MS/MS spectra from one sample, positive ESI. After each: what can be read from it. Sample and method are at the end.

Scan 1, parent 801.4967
60.0450(7),74.0970(16),81.0703(12) (C6H9+),93.0703(11) (C7H9+),95.0860(15) (C7H11+),105.0700(8) (C8H9+),107.0859(15) (C8H11+),109.1016(11) (C8H13+),119.0855(11) (C9H11+),121.1013(12),123.1173(6),131.0854(8),133.1011(12),136.0618(25),145.1012(7),147.0801(7) (C10H11O+),147.1169(9),155.0855(7) (C12H11+),157.1010(7),159.1171(8),171.1167(8),173.1320(8),185.0964(6) (C13H13O+),187.1117(16) (C13H15O+),195.1174(7) (C15H15+),197.1325(8) (C15H17+),211.1485(8) (C16H19+),217.1089(9),225.1636(6) (C17H21+),251.1798(10) (C19H23+),253.1946(12) (C19H25+),267.2114(6) (C20H27+),269.1896(7) (C19H25O+),297.1854(6) (C20H25O2+),315.1964(6) (C20H27O3+),801.4968(100) (precursor)
ID: Tentative composition C40H74NaO14+. Another ion of the same compound would help confirm this. Observed at 9.0 min.

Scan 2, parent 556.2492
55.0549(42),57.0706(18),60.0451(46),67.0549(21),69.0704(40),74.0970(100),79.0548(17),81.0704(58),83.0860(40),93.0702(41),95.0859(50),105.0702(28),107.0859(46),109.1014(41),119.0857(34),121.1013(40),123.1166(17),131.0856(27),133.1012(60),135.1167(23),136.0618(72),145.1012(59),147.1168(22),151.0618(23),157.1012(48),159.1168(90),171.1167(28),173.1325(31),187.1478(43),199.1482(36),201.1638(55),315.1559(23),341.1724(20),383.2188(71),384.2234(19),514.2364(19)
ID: By mass alone: 151.0618 C6H7N4O+, 119.0857 C9H11+, 109.1014 C8H13+, 107.0859 C8H11+, 105.0702 C8H9+, 95.0859 C7H11+, 93.0702 C7H9+, 83.0860 C6H11+, 81.0704 C6H9+, 79.0548 C6H7+, 74.0970 C4H12N+, 69.0704 C5H9+. Observed at 9.0 min.

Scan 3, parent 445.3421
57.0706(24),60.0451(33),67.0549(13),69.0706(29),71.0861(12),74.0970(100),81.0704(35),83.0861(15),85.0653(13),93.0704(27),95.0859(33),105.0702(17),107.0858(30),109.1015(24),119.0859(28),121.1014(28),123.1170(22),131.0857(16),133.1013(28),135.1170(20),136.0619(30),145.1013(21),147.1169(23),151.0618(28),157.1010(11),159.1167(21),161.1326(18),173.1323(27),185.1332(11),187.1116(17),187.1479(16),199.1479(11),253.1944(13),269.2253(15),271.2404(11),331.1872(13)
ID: By mass alone: 161.1326 C12H17+, 151.0618 C6H7N4O+, 119.0859 C9H11+, 109.1015 C8H13+, 107.0858 C8H11+, 105.0702 C8H9+, 95.0859 C7H11+, 93.0704 C7H9+, 85.0653 C5H9O+, 81.0704 C6H9+, 71.0861 C5H11+. Observed at 9.0 min.

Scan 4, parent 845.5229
74.0968(4),81.0704(3) (C6H9+),93.0702(3) (C7H9+),93.9440(4),94.0555(2),95.0858(4) (C7H11+),105.0700(2) (C8H9+),107.0859(3) (C8H11+),109.1015(2) (C8H13+),111.0417(3) (C4H8NaO2+),119.0855(2) (C9H11+),121.1012(3),127.0367(2) (C4H8NaO3+),131.0856(2),133.1012(2),136.0617(7),145.1013(2),147.0801(2) (C10H11O+),147.1171(2),155.0680(2) (C6H12NaO3+),159.1173(2),173.1328(2),199.0938(3) (C8H16NaO4+),217.2748(2),243.1203(2) (C10H20NaO5+),271.1492(2) (C21H19+),287.1458(2),331.1700(2) (C23H23O2+),419.2241(3),507.2771(2) (C22H44NaO11+),595.3306(2) (C26H52NaO13+),611.3234(2),773.4286(12) (C37H66NaO15+ (loss of C5H12)),774.4329(6),787.4412(2),845.5219(100) (precursor)
ID: Tentative composition C42H78NaO15+. Another ion of the same compound would help confirm this. Observed at 9.1 min.

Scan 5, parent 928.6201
71.0861(38) (C5H11+),73.0654(4) (C4H9O+),87.0445(34) (C4H7O2+),89.0602(100) (C4H9O2+),90.0635(5),91.0546(5) (C7H7+),93.0703(4) (C7H9+),121.0649(14) (C8H9O+),131.0703(7) (C6H11O3+),133.0859(41),147.0804(11) (C10H11O+),149.0960(6) (C10H13O+),165.0909(5) (C10H13O2+),177.1121(9) (C8H17O4+),233.1898(17) (C16H25O+),277.2161(14) (C18H29O2+)
ID: C46H90NO17+; most likely C46H86O17 as [M+NH4]+. No structure assigned. Observed at 9.1 min.
Possible structures for C46H86O17 [M+NH4]+ (probability): CC(C)(C)CC(C)(C)c1ccc(OCCOCCOCCOCCOCCOCCOCCOCCOCCOCCOCCOCCOCCOCCOCCOCCO)cc1 32%; CCCCCCCCc1ccc(OCCOCCOCCOCCOCCOCCOCCOCCOCCOCCOCCOCCOCCOCCOCCOCCO)cc1 14%; none of these 54%

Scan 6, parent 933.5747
67.0548(8) (C5H7+),74.0971(11),79.0546(8) (C6H7+),81.0704(21) (C6H9+),85.0652(8) (C5H9O+),91.0546(7) (C7H7+),93.0704(17) (C7H9+),95.0860(18) (C7H11+),97.0649(8) (C6H9O+),99.0442(8) (C5H7O2+),105.0701(17) (C8H9+),107.0856(20) (C8H11+),109.0649(12) (C7H9O+),109.1013(13) (C8H13+),119.0856(15) (C9H11+),121.0650(7) (C8H9O+),121.1011(15),123.0804(8) (C8H11O+),125.0960(7) (C8H13O+),131.0854(10),133.1010(17),135.0804(7) (C9H11O+),135.1167(9),136.0617(49),145.1010(13),147.0806(11) (C10H11O+),147.1169(9),149.0958(10) (C10H13O+),151.1116(9) (C10H15O+),157.1011(9),159.1168(11),171.1162(9),173.1326(8),211.1477(7) (C16H19+),217.8137(12),933.5784(100) (precursor)
ID: C46H86NaO17+; most likely C46H86O17 as [M+Na]+. No structure assigned. Another ion of the same compound would help confirm this. Observed at 9.1 min.

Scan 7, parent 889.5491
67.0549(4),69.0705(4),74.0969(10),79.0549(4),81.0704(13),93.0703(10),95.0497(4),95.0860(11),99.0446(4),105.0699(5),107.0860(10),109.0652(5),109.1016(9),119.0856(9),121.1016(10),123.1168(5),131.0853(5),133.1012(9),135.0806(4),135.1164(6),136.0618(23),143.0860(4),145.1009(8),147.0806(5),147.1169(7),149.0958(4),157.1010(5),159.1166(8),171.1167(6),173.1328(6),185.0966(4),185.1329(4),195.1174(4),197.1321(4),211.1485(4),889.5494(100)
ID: By mass alone: 143.0860 C11H11+, 135.0806 C9H11O+, 119.0856 C9H11+, 109.1016 C8H13+, 109.0652 C7H9O+, 107.0860 C8H11+, 105.0699 C8H9+, 99.0446 C5H7O2+, 95.0860 C7H11+, 95.0497 C6H7O+, 93.0703 C7H9+, 81.0704 C6H9+, 74.0969 C4H12N+. Observed at 9.1 min.

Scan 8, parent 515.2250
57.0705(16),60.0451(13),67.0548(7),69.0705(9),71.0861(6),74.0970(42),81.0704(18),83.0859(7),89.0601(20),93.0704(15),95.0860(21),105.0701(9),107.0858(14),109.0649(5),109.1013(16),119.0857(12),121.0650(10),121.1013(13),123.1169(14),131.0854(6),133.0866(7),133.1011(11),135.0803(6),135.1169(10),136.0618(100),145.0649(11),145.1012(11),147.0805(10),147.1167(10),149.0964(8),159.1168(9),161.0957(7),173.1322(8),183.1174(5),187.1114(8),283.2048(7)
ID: By mass alone: 149.0964 C10H13O+, 135.0803 C9H11O+, 121.0650 C8H9O+, 119.0857 C9H11+, 109.1013 C8H13+, 109.0649 C7H9O+, 107.0858 C8H11+, 105.0701 C8H9+, 95.0860 C7H11+, 93.0704 C7H9+, 89.0601 C4H9O2+, 83.0859 C6H11+, 81.0704 C6H9+. Observed at 9.1 min.

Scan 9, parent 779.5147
57.0706(38) (C4H9+),69.0706(7) (C5H9+),71.0861(44) (C5H11+),74.0970(18),81.0704(15) (C6H9+),87.0445(30) (C4H7O2+),89.0602(100) (C4H9O2+),91.0546(8) (C7H7+),93.0703(17) (C7H9+),95.0860(17) (C7H11+),105.0701(12) (C8H9+),107.0858(17) (C8H11+),109.1015(14) (C8H13+),119.0859(13) (C9H11+),121.0649(20) (C8H9O+),121.1013(15),123.1170(8),131.0854(8),133.0857(40),133.1010(13),135.0807(7) (C9H11O+),135.1167(8),136.0618(30),145.1011(11),147.0805(18) (C10H11O+),147.1166(11),149.0961(11) (C10H13O+),157.1008(7),159.1169(11),163.1116(7) (C11H15O+),165.0906(8) (C10H13O2+),171.1165(8),173.1324(8),187.1119(7) (C13H15O+),233.1904(14) (C16H25O+),277.2164(12) (C18H29O2+)
ID: Tentative composition C40H75O14+. Another ion of the same compound would help confirm this. Observed at 9.1 min.

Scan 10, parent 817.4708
60.0451(24),67.0549(17) (C5H7+),69.0705(16) (C5H9+),74.0970(48),81.0705(43) (C6H9+),93.0703(33) (C7H9+),95.0860(51) (C7H11+),105.0703(32) (C8H9+),107.0859(49) (C8H11+),109.0651(18) (C7H9O+),109.1014(35) (C8H13+),119.0857(28) (C9H11+),121.1014(35),123.1168(17),131.0854(23),133.1012(39),135.1169(21),136.0618(86),141.0157(17),145.1012(29),147.0803(27) (C10H11O+),147.1167(26),149.0963(17) (C10H13O+),155.0857(16) (C12H11+),157.1012(24),159.1170(26),171.1170(21),173.1322(18),187.1113(18) (C13H15O+),197.1325(18) (C15H17+),199.1478(17) (C15H19+),211.1488(27) (C16H19+),253.1952(29) (C19H25+),267.2112(17) (C20H27+),269.1900(17) (C19H25O+),817.4704(100) (precursor)
ID: Tentative composition C40H74KO14+. Another ion of the same compound would help confirm this. Observed at 9.2 min.

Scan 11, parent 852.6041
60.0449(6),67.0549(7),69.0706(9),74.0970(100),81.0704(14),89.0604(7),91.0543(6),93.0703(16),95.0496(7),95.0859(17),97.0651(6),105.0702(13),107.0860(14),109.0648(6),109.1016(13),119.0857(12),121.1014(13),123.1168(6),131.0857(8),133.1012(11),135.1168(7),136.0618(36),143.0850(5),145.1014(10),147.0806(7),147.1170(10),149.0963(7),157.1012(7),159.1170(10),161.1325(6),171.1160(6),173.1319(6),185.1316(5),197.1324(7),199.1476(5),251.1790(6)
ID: By mass alone: 161.1325 C12H17+, 149.0963 C10H13O+, 119.0857 C9H11+, 109.1016 C8H13+, 109.0648 C7H9O+, 107.0860 C8H11+, 105.0702 C8H9+, 97.0651 C6H9O+, 95.0859 C7H11+, 95.0496 C6H7O+, 93.0703 C7H9+, 91.0543 C7H7+, 81.0704 C6H9+, 60.0449 C2H6NO+. Observed at 9.2 min.

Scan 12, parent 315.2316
69.0705(6) (C5H9+),75.0446(5) (C3H7O2+),81.0704(8) (C6H9+),83.0860(6) (C6H11+),95.0860(14) (C7H11+),105.0702(6) (C8H9+),107.0859(7) (C8H11+),109.1015(31) (C8H13+),117.0701(6) (C9H9+),121.1013(6),123.1170(17),131.0856(18),133.1012(37),134.1043(5),143.0855(5) (C11H11+),145.1012(5),147.0805(11) (C10H11O+),147.1167(12),149.0962(8) (C10H13O+),157.1012(5),159.1168(11),173.1324(23),185.1324(8) (C14H17+),187.1117(25) (C13H15O+),197.1321(6) (C15H17+),199.1121(5) (C14H15O+),199.1478(8) (C15H19+),213.1275(5) (C15H17O+),213.1632(5) (C16H21+),227.1429(6) (C16H19O+ (loss of C5H12O)),255.2103(16) (C19H27+ (loss of C2H4O2)),269.1893(10),271.2049(8),285.1847(100) (C19H25O2+ (loss of C2H6)),286.1880(17),299.2003(12) (C20H27O2+ (loss of CH4))
ID: C21H31O2+; most likely C21H30O2 as [M+H]+. No structure assigned. Observed at 9.2 min.
Possible structures for C21H30O2 [M+H]+ (probability): Methyl dehydroabietate, COC(=O)C1(C)CCCC2(C)c3ccc(C(C)C)cc3CCC12 23%; Cc1cc2c(cc1C(C)C)CCC1C(C)(C(=O)O)CCCC21C 3%; none of these 74%

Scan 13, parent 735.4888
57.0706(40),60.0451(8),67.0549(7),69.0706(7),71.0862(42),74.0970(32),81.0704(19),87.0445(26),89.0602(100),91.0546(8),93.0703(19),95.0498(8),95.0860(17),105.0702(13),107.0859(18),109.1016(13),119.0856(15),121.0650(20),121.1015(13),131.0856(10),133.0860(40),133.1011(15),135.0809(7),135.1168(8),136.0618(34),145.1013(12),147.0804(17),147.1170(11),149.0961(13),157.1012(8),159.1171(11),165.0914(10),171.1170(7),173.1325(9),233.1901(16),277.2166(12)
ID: By mass alone: 165.0914 C10H13O2+, 149.0961 C10H13O+, 135.0809 C9H11O+, 121.0650 C8H9O+, 119.0856 C9H11+, 109.1016 C8H13+, 107.0859 C8H11+, 105.0702 C8H9+, 95.0860 C7H11+, 93.0703 C7H9+, 91.0546 C7H7+, 89.0602 C4H9O2+, 87.0445 C4H7O2+, 81.0704 C6H9+. Observed at 9.2 min.

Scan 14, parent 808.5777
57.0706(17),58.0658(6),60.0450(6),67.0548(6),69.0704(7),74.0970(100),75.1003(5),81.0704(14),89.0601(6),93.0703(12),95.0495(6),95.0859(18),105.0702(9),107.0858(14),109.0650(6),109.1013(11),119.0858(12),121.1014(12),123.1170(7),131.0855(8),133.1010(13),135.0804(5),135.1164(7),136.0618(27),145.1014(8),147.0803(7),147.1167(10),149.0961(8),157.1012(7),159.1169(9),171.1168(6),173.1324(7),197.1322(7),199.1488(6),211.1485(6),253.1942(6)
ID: By mass alone: 149.0961 C10H13O+, 147.0803 C10H11O+, 135.0804 C9H11O+, 119.0858 C9H11+, 109.1013 C8H13+, 109.0650 C7H9O+, 107.0858 C8H11+, 105.0702 C8H9+, 95.0859 C7H11+, 95.0495 C6H7O+, 93.0703 C7H9+, 89.0601 C4H9O2+, 81.0704 C6H9+, 74.0970 C4H12N+, 69.0704 C5H9+. Observed at 9.2 min.

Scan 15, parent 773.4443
60.0451(29),67.0547(22) (C5H7+),69.0704(22) (C5H9+),74.0970(88),81.0704(57) (C6H9+),93.0702(48) (C7H9+),95.0859(60) (C7H11+),105.0702(36) (C8H9+),107.0857(61) (C8H11+),109.1014(50) (C8H13+),119.0857(45) (C9H11+),121.1013(48),131.0858(30),133.1012(52),135.1168(27),136.0618(100),143.0851(22) (C11H11+),145.1012(43),147.0805(35) (C10H11O+),147.1170(34),149.0960(30) (C10H13O+),155.0857(25) (C12H11+),157.1010(24),159.1172(36),161.1324(22) (C12H17+),171.1170(27),173.1326(34),185.1330(21) (C14H17+),187.1113(41) (C13H15O+),197.1327(25) (C15H17+),211.1486(25) (C16H19+),227.1431(23) (C16H19O+),253.1945(33) (C19H25+),269.1895(21) (C19H25O+),693.4747(22),773.4435(87) (precursor)
ID: Tentative composition C38H70KO13+. Another ion of the same compound would help confirm this. Observed at 9.2 min.

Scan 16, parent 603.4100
57.0705(38) (C4H9+),60.0450(4),69.0705(5) (C5H9+),71.0861(47) (C5H11+),74.0970(25),81.0704(9) (C6H9+),87.0445(17) (C4H7O2+),89.0601(100) (C4H9O2+),90.0635(4),91.0547(5) (C7H7+),93.0703(10) (C7H9+),95.0859(9) (C7H11+),105.0701(7) (C8H9+),107.0857(8) (C8H11+),109.1014(7) (C8H13+),119.0857(8) (C9H11+),121.0648(25) (C8H9O+),121.1013(7),131.0857(4),133.0862(36),133.1013(6),135.1166(5),136.0618(9),145.1010(5),147.0804(16) (C10H11O+),147.1169(5),149.0960(7) (C10H13O+),159.1166(5),165.0910(9) (C10H13O2+),233.1897(17) (C16H25O+),277.2160(11) (C18H29O2+)
ID: [M+H]+ of C32H58O10; best candidate, uncertain: Igepal CA, CC(C)(C)CC(C)(C)c1ccc(OCCOCCOCCOCCOCCOCCOCCOCCOCCO)cc1. Likely class: Benzene and substituted derivatives. Observed at 9.2 min.
Possible structures for C32H58O10 [M+H]+ (probability): Igepal CA, CC(C)(C)CC(C)(C)c1ccc(OCCOCCOCCOCCOCCOCCOCCOCCOCCO)cc1 51%; none of these 49%

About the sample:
Source given for the study: environmental samples
Acquired on: Q Exactive HF
Preparation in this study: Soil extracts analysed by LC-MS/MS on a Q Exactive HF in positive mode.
Method: positive mode LC-MS/MS, Q Exactive HF
Setting: forest
Material: forest soil
Study: Tuebingen Forest Soil Meta-Metabolome
Accession: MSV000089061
